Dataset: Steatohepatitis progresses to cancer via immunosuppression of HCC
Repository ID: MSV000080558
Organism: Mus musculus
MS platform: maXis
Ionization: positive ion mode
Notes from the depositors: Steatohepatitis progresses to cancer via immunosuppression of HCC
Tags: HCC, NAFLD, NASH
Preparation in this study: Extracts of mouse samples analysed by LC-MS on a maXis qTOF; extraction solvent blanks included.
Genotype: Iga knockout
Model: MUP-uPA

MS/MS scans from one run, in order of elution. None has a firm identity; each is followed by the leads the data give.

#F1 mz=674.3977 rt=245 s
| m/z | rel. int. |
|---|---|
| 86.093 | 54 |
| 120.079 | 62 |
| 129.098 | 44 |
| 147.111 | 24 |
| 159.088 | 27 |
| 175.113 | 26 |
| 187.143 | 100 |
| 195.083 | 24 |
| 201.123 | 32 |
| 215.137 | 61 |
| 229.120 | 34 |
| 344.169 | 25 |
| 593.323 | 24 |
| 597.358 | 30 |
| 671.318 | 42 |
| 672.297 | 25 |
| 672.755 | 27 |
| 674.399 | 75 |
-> By mass alone: 147.111 C6H15N2O2+. No formula scored well. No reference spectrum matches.

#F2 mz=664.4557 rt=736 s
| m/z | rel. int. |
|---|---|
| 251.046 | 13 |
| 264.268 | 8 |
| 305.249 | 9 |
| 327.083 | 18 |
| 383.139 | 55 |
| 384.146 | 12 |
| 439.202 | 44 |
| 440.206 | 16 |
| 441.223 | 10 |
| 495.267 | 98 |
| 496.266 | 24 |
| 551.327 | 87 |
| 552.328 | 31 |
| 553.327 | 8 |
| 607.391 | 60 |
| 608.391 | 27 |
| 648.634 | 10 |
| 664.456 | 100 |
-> Ion formula C42H64O4P+; adduct and structure open. The selected precursor is its M+1 isotope peak.

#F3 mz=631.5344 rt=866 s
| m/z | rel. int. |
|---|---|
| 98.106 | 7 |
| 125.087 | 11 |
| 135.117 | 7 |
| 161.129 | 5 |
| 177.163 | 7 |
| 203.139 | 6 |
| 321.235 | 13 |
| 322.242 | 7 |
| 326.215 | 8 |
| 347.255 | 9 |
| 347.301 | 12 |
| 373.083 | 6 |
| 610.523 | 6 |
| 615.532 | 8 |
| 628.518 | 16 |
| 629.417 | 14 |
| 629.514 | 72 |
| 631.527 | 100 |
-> By mass alone: 135.117 C10H15+. No formula scored well. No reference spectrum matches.

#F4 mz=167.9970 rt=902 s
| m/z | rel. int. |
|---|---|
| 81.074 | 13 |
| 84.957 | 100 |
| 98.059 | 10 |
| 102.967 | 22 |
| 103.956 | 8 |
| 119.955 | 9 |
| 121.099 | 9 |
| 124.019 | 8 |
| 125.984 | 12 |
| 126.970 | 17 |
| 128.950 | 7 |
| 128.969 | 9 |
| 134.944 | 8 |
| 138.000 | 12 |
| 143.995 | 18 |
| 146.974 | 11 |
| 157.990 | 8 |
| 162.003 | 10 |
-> Likely inorganic or metal-containing ion.
